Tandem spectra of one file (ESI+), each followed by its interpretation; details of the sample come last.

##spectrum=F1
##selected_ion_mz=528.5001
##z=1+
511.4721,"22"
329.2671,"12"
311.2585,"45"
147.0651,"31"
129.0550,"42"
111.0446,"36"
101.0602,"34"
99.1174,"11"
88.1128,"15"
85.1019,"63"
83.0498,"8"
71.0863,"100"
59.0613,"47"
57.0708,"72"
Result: Likely formula C32H62O4 ([M+NH4]+, ion C32H66NO4+). Likely class: Fatty Acyls. Confidence 0.89. tR 11.5 min.
Candidates for C32H62O4 [M+NH4]+, with the chance of each: bis(11-methyldodecyl) hexanedioate, CC(C)CCCCCCCCCCOC(=O)CCCCC(=O)OCCCCCCCCCCC(C)C, p=0.16 | ditridecyl hexanedioate, CCCCCCCCCCCCCOC(=O)CCCCC(=O)OCCCCCCCCCCCCC, p=0.12 | not listed, p=0.72
Annotated peaks: 57.0708 C4H9+ | 71.0863 C5H11+ | 83.0498 C5H7O+ | 85.1019 C6H13+ | 99.1174 C7H15+ | 101.0602 C5H9O2+ | 111.0446 C6H7O2+ | 129.0550 C6H9O3+ | 147.0651 C6H11O4+ | 511.4721 C32H63O4+

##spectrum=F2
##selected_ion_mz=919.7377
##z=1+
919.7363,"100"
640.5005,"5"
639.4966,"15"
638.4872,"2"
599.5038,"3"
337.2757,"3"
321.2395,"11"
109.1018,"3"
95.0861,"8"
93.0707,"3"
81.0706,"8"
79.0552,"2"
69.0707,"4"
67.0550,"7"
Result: Ion formula probably C57H100NaO7+. tR 11.6 min.
Annotated peaks: 67.0550 C5H7+ | 69.0707 C5H9+ | 79.0552 C6H7+ | 81.0706 C6H9+ | 93.0707 C7H9+ | 95.0861 C7H11+ | 109.1018 C8H13+ | 321.2395 C18H34NaO3+ | 337.2757 C21H37O3+ | 638.4872 C39H67NaO5+• | 639.4966 C39H68NaO5+ | 919.7363 precursor

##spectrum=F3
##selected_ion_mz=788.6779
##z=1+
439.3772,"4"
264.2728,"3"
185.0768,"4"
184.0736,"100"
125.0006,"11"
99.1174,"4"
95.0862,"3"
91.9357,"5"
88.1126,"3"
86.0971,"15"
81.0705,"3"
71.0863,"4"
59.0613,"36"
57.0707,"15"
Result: Low-mass fragments fit 86.0971 C5H12N+, 59.0613 C2H7N2+, 57.0707 C4H9+. tR 11.6 min.

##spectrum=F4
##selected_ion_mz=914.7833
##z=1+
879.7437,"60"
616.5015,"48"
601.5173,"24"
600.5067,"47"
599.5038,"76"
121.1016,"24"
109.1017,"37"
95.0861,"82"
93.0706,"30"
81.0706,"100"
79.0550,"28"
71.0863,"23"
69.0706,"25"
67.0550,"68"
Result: Ion formula probably C57H104NO7+. Confidence 0.88. tR 11.6 min.
Annotated peaks: 67.0550 C5H7+ | 69.0706 C5H9+ | 71.0863 C5H11+ | 79.0550 C6H7+ | 81.0706 C6H9+ | 93.0706 C7H9+ | 95.0861 C7H11+ | 109.1017 C8H13+ | 121.1016 C9H13+ | 599.5038 C39H67O4+ | 879.7437 C57H99O6+

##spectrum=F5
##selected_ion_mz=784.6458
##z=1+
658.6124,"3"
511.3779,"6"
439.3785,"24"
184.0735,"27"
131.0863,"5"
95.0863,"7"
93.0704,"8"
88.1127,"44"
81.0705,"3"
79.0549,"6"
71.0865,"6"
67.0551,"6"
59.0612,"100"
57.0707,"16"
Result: The ion is C49H86NO6+. Likely class: Glycerolipids. This scan alone may not settle the call. Confidence 0.95. tR 11.6 min.
Annotated peaks: 57.0707 C4H9+ | 67.0551 C5H7+ | 71.0865 C5H11+ | 79.0549 C6H7+ | 93.0704 C7H9+ | 95.0863 C7H11+ | 131.0863 C10H11+ | 184.0735 C9H12O4+• | 439.3785 C27H51O4+ | 511.3779 C33H51O4+

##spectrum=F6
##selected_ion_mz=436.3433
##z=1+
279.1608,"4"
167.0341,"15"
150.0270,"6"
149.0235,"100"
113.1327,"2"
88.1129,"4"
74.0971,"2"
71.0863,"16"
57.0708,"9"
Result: Likely formula C26H42O4 ([M+NH4]+, ion C26H46NO4+). Likely class: Benzene and substituted derivatives. Confidence 0.92. tR 11.8 min.
Candidates for C26H42O4 [M+NH4]+, with the chance of each: Dinonyl phthalate, CCCCCCCCCOC(=O)c1ccccc1C(=O)OCCCCCCCCC, p=0.11 | Octyl decyl phthalate, CCCCCCCCCCOC(=O)c1ccccc1C(=O)OCCCCCCCC, p=0.05 | 1-O-heptyl 2-O-undecyl benzene-1,2-dicarboxylate, CCCCCCCCCCCOC(=O)c1ccccc1C(=O)OCCCCCCC, p=0.04 | bis(2-ethylheptyl) benzene-1,2-dicarboxylate, CCCCCC(CC)COC(=O)c1ccccc1C(=O)OCC(CC)CCCCC, p=0.03 | not listed, p=0.77
Annotated peaks: 57.0708 C4H9+ | 71.0863 C5H11+ | 149.0235 C8H5O3+ | 167.0341 C8H7O4+

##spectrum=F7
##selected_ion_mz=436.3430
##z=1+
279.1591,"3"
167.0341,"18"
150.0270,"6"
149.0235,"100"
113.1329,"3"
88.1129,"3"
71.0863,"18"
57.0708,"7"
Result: Likely formula C26H42O4 ([M+NH4]+, ion C26H46NO4+). Likely class: Benzene and substituted derivatives. Confidence 0.93. tR 11.9 min.
Candidates for C26H42O4 [M+NH4]+, with the chance of each: Dinonyl phthalate, CCCCCCCCCOC(=O)c1ccccc1C(=O)OCCCCCCCCC, p=0.11 | Octyl decyl phthalate, CCCCCCCCCCOC(=O)c1ccccc1C(=O)OCCCCCCCC, p=0.05 | 1-O-heptyl 2-O-undecyl benzene-1,2-dicarboxylate, CCCCCCCCCCCOC(=O)c1ccccc1C(=O)OCCCCCCC, p=0.04 | bis(2-ethylheptyl) benzene-1,2-dicarboxylate, CCCCCC(CC)COC(=O)c1ccccc1C(=O)OCC(CC)CCCCC, p=0.03 | not listed, p=0.77
Annotated peaks: 57.0708 C4H9+ | 71.0863 C5H11+ | 149.0235 C8H5O3+ | 167.0341 C8H7O4+

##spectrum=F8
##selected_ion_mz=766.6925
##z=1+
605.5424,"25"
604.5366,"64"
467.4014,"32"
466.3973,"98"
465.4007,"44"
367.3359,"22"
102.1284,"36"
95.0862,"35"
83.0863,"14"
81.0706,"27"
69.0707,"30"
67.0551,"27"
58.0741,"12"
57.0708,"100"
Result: Ion formula probably C47H92NO6+. Likely class: Glycerolipids. Confidence 0.86. tR 12.1 min.
Annotated peaks: 57.0708 C4H9+ | 67.0551 C5H7+ | 69.0707 C5H9+ | 81.0706 C6H9+ | 83.0863 C6H11+ | 95.0862 C7H11+ | 367.3359 C27H43+

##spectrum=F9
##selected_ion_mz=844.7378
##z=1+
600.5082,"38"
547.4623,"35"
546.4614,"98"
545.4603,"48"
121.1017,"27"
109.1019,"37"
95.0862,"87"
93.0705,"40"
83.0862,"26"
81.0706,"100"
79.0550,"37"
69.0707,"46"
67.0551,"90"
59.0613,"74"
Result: Ion formula probably C53H98NO6+. Confidence 0.89. tR 12.2 min.
Annotated peaks: 67.0551 C5H7+ | 69.0707 C5H9+ | 79.0550 C6H7+ | 81.0706 C6H9+ | 83.0862 C6H11+ | 93.0705 C7H9+ | 95.0862 C7H11+ | 109.1019 C8H13+ | 121.1017 C9H13+ | 545.4603 C35H61O4+

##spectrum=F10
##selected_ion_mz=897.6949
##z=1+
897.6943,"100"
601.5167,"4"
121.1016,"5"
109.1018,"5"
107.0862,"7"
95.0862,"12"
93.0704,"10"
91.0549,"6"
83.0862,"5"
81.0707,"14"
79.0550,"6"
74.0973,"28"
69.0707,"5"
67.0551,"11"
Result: Ion formula probably C57H94NaO6+. Confidence 0.56. tR 12.2 min.
Annotated peaks: 67.0551 C5H7+ | 69.0707 C5H9+ | 79.0550 C6H7+ | 81.0707 C6H9+ | 83.0862 C6H11+ | 91.0549 C7H7+ | 93.0704 C7H9+ | 95.0862 C7H11+ | 107.0862 C8H11+ | 109.1018 C8H13+ | 121.1016 C9H13+ | 601.5167 C37H70NaO4+ | 897.6943 precursor

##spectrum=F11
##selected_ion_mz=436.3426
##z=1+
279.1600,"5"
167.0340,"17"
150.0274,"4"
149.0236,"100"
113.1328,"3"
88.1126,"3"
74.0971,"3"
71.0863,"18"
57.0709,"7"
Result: Likely formula C26H42O4 ([M+NH4]+, ion C26H46NO4+). Likely class: Benzene and substituted derivatives. Confidence 0.92. tR 12.2 min.
Candidates for C26H42O4 [M+NH4]+, with the chance of each: Dinonyl phthalate, CCCCCCCCCOC(=O)c1ccccc1C(=O)OCCCCCCCCC, p=0.11 | Octyl decyl phthalate, CCCCCCCCCCOC(=O)c1ccccc1C(=O)OCCCCCCCC, p=0.05 | 1-O-heptyl 2-O-undecyl benzene-1,2-dicarboxylate, CCCCCCCCCCCOC(=O)c1ccccc1C(=O)OCCCCCCC, p=0.04 | bis(2-ethylheptyl) benzene-1,2-dicarboxylate, CCCCCC(CC)COC(=O)c1ccccc1C(=O)OCC(CC)CCCCC, p=0.03 | not listed, p=0.77
Annotated peaks: 57.0709 C4H9+ | 71.0863 C5H11+ | 149.0236 C8H5O3+ | 167.0340 C8H7O4+ | 279.1600 C16H23O4+

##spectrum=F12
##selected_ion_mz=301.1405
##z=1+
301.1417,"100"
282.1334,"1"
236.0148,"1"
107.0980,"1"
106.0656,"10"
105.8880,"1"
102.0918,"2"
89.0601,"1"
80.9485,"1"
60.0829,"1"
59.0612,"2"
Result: Low-mass fragments fit 106.0656 C7H8N+, 89.0601 C4H9O2+, 59.0612 C2H7N2+. tR 12.3 min.

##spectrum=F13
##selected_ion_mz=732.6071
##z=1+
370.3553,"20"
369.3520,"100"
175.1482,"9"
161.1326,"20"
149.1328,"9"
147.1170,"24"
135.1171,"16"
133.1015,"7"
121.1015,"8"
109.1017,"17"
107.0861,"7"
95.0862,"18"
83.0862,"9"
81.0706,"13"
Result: Low-mass fragments fit 161.1326 C12H17+, 149.1328 C11H17+, 147.1170 C11H15+, 135.1171 C10H15+, 133.1015 C10H13+, 121.1015 C9H13+, 109.1017 C8H13+, 107.0861 C8H11+, 95.0862 C7H11+, 83.0862 C6H11+, 81.0706 C6H9+. tR 12.4 min.

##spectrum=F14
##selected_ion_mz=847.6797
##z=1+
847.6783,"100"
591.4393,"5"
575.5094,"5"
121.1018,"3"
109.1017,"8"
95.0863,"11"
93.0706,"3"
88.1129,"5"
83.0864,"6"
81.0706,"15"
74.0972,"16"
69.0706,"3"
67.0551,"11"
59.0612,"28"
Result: Ion formula probably C53H92NaO6+. Confidence 0.80. tR 12.4 min.
Annotated peaks: 67.0551 C5H7+ | 69.0706 C5H9+ | 81.0706 C6H9+ | 83.0864 C6H11+ | 93.0706 C7H9+ | 95.0863 C7H11+ | 109.1017 C8H13+ | 121.1018 C9H13+ | 575.5094 C37H67O4+ | 591.4393 C37H60NaO4+ | 847.6783 precursor

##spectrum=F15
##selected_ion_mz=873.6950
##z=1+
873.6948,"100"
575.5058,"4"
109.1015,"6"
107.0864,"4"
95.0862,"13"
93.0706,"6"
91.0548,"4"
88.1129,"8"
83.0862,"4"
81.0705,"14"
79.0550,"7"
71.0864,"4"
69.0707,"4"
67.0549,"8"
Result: Ion formula probably C55H94NaO6+. tR 12.4 min.
Annotated peaks: 67.0549 C5H7+ | 69.0707 C5H9+ | 71.0864 C5H11+ | 79.0550 C6H7+ | 81.0705 C6H9+ | 83.0862 C6H11+ | 91.0548 C7H7+ | 93.0706 C7H9+ | 95.0862 C7H11+ | 107.0864 C8H11+ | 109.1015 C8H13+ | 873.6948 precursor

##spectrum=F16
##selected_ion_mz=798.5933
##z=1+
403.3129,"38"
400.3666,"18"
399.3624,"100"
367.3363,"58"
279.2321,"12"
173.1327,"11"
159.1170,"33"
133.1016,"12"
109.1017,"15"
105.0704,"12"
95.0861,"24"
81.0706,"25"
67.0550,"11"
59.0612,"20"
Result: Low-mass fragments fit 173.1327 C13H17+, 159.1170 C12H15+, 133.1016 C10H13+, 109.1017 C8H13+, 105.0704 C8H9+, 95.0861 C7H11+, 81.0706 C6H9+, 67.0550 C5H7+, 59.0612 C2H7N2+. tR 12.4 min.

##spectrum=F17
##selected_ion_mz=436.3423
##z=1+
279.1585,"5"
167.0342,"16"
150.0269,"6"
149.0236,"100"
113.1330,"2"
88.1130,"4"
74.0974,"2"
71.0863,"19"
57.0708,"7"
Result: Likely formula C26H42O4 ([M+NH4]+, ion C26H46NO4+). Likely class: Benzene and substituted derivatives. Confidence 0.92. tR 12.4 min.
Candidates for C26H42O4 [M+NH4]+, with the chance of each: Dinonyl phthalate, CCCCCCCCCOC(=O)c1ccccc1C(=O)OCCCCCCCCC, p=0.11 | Octyl decyl phthalate, CCCCCCCCCCOC(=O)c1ccccc1C(=O)OCCCCCCCC, p=0.05 | 1-O-heptyl 2-O-undecyl benzene-1,2-dicarboxylate, CCCCCCCCCCCOC(=O)c1ccccc1C(=O)OCCCCCCC, p=0.04 | bis(2-ethylheptyl) benzene-1,2-dicarboxylate, CCCCCC(CC)COC(=O)c1ccccc1C(=O)OCC(CC)CCCCC, p=0.03 | not listed, p=0.77
Annotated peaks: 57.0708 C4H9+ | 71.0863 C5H11+ | 149.0236 C8H5O3+ | 167.0342 C8H7O4+

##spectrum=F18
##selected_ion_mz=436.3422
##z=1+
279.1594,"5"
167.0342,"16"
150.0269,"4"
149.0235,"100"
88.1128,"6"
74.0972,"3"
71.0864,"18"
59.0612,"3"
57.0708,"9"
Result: Likely formula C26H42O4 ([M+NH4]+, ion C26H46NO4+). Likely class: Benzene and substituted derivatives. Confidence 0.92. tR 12.6 min.
Candidates for C26H42O4 [M+NH4]+, with the chance of each: Dinonyl phthalate, CCCCCCCCCOC(=O)c1ccccc1C(=O)OCCCCCCCCC, p=0.11 | Octyl decyl phthalate, CCCCCCCCCCOC(=O)c1ccccc1C(=O)OCCCCCCCC, p=0.05 | 1-O-heptyl 2-O-undecyl benzene-1,2-dicarboxylate, CCCCCCCCCCCOC(=O)c1ccccc1C(=O)OCCCCCCC, p=0.04 | bis(2-ethylheptyl) benzene-1,2-dicarboxylate, CCCCCC(CC)COC(=O)c1ccccc1C(=O)OCC(CC)CCCCC, p=0.03 | not listed, p=0.77
Annotated peaks: 57.0708 C4H9+ | 71.0864 C5H11+ | 149.0235 C8H5O3+ | 167.0342 C8H7O4+ | 279.1594 C16H23O4+

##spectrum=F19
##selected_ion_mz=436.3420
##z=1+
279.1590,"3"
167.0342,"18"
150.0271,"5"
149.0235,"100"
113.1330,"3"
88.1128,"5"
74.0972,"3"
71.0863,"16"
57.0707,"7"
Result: Likely formula C26H42O4 ([M+NH4]+, ion C26H46NO4+). Likely class: Benzene and substituted derivatives. Confidence 0.92. tR 12.9 min.
Candidates for C26H42O4 [M+NH4]+, with the chance of each: Dinonyl phthalate, CCCCCCCCCOC(=O)c1ccccc1C(=O)OCCCCCCCCC, p=0.11 | Octyl decyl phthalate, CCCCCCCCCCOC(=O)c1ccccc1C(=O)OCCCCCCCC, p=0.05 | 1-O-heptyl 2-O-undecyl benzene-1,2-dicarboxylate, CCCCCCCCCCCOC(=O)c1ccccc1C(=O)OCCCCCCC, p=0.04 | bis(2-ethylheptyl) benzene-1,2-dicarboxylate, CCCCCC(CC)COC(=O)c1ccccc1C(=O)OCC(CC)CCCCC, p=0.03 | not listed, p=0.77
Annotated peaks: 57.0707 C4H9+ | 71.0863 C5H11+ | 149.0235 C8H5O3+ | 167.0342 C8H7O4+

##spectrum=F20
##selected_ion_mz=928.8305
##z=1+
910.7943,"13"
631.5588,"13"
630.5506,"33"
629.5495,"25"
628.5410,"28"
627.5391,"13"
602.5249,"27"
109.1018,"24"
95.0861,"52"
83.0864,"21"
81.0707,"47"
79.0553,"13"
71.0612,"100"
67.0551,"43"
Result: Ion formula probably C59H108NO6+. What was isolated is the M+2 isotope of that ion. Confidence 0.51. tR 13.0 min.

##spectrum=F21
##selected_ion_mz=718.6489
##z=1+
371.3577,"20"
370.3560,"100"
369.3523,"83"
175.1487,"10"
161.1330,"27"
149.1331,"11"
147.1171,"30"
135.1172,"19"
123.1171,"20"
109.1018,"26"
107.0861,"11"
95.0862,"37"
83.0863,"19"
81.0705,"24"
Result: The ion is C49H84NO2+. Likely class: Steroids and steroid derivatives. Confidence 0.99. tR 13.0 min.
Annotated peaks: 81.0705 C6H9+ | 83.0863 C6H11+ | 95.0862 C7H11+ | 107.0861 C8H11+ | 109.1018 C8H13+ | 123.1171 C9H15+ | 135.1172 C10H15+ | 147.1171 C11H15+ | 149.1331 C11H17+ | 161.1330 C12H17+ | 175.1487 C13H19+ | 369.3523 C27H45+

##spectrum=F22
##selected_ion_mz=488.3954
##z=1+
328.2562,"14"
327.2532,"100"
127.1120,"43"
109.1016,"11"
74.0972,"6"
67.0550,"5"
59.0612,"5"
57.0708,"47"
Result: Ion formula probably C27H54NO6+. tR 13.1 min.
Annotated peaks: 57.0708 C4H9+ | 67.0550 C5H7+ | 109.1016 C8H13+ | 127.1120 C8H15O+ | 327.2532 C19H35O4+

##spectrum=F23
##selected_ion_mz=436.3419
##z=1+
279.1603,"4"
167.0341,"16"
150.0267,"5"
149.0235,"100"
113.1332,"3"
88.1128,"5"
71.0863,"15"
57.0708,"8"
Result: Likely formula C26H42O4 ([M+NH4]+, ion C26H46NO4+). Likely class: Benzene and substituted derivatives. Confidence 0.92. tR 13.1 min.
Candidates for C26H42O4 [M+NH4]+, with the chance of each: Dinonyl phthalate, CCCCCCCCCOC(=O)c1ccccc1C(=O)OCCCCCCCCC, p=0.11 | Octyl decyl phthalate, CCCCCCCCCCOC(=O)c1ccccc1C(=O)OCCCCCCCC, p=0.05 | 1-O-heptyl 2-O-undecyl benzene-1,2-dicarboxylate, CCCCCCCCCCCOC(=O)c1ccccc1C(=O)OCCCCCCC, p=0.04 | bis(2-ethylheptyl) benzene-1,2-dicarboxylate, CCCCCC(CC)COC(=O)c1ccccc1C(=O)OCC(CC)CCCCC, p=0.03 | not listed, p=0.77
Annotated peaks: 57.0708 C4H9+ | 71.0863 C5H11+ | 149.0235 C8H5O3+ | 167.0341 C8H7O4+

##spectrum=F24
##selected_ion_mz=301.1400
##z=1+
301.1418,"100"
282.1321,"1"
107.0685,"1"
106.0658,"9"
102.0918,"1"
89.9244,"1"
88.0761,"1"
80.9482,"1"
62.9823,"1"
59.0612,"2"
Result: Ion formula probably C16H22NaO4+. This scan alone may not settle the call. tR 13.1 min.

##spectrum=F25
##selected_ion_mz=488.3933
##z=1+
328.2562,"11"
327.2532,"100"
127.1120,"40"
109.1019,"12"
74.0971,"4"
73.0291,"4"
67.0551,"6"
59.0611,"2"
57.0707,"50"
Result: Ion formula probably C27H54NO6+. tR 13.3 min.
Annotated peaks: 57.0707 C4H9+ | 67.0551 C5H7+ | 109.1019 C8H13+ | 127.1120 C8H15O+ | 327.2532 C19H35O4+

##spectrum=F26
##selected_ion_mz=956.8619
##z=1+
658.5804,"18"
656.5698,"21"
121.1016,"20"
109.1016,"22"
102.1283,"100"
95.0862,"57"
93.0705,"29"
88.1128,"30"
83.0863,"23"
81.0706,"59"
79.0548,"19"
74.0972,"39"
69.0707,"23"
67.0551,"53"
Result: Ion formula probably C61H114NO6+. Confidence 0.70. tR 13.3 min.
Annotated peaks: 67.0551 C5H7+ | 69.0707 C5H9+ | 79.0548 C6H7+ | 81.0706 C6H9+ | 83.0863 C6H11+ | 93.0705 C7H9+ | 95.0862 C7H11+ | 109.1016 C8H13+ | 121.1016 C9H13+ | 658.5804 C42H76NO4+

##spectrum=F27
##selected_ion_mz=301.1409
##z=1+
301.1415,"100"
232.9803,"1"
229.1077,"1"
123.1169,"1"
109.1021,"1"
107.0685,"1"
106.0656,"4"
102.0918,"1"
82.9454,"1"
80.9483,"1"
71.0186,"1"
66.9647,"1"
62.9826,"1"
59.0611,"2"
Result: Ion formula probably C16H22NaO4+. This scan alone may not settle the call. tR 13.3 min.

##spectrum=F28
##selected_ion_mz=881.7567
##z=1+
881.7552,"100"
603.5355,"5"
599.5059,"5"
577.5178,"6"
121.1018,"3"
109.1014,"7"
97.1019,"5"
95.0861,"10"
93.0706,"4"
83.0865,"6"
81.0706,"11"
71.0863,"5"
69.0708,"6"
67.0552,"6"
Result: Likely formula C55H102O6 ([M+Na]+, ion C55H102NaO6+). Likely class: Glycerolipids. Confidence 0.89. tR 13.4 min.
Annotated peaks: 67.0552 C5H7+ | 69.0708 C5H9+ | 71.0863 C5H11+ | 81.0706 C6H9+ | 83.0865 C6H11+ | 93.0706 C7H9+ | 95.0861 C7H11+ | 97.1019 C7H13+ | 109.1014 C8H13+ | 121.1018 C9H13+ | 577.5178 C35H70NaO4+ | 881.7552 precursor

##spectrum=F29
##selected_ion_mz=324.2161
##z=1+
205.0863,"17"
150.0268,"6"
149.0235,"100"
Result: [M+NH4]+ of C18H26O4; a weak lead is 2-O-(3-methylbutyl) 1-O-pentyl benzene-1,2-dicarboxylate, CCCCCOC(=O)c1ccccc1C(=O)OCCC(C)C or something close to it. Likely class: Benzene and substituted derivatives. Confidence 0.51. tR 13.4 min.
Annotated peaks: 149.0235 C8H5O3+

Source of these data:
Organism or sample type: Homo sapiens
Extract: chloroform/methanol (2:1)
Material: plasma
Project: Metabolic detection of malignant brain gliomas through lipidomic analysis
Tags: Malignant brain gliomas, Lipidomics
Accession: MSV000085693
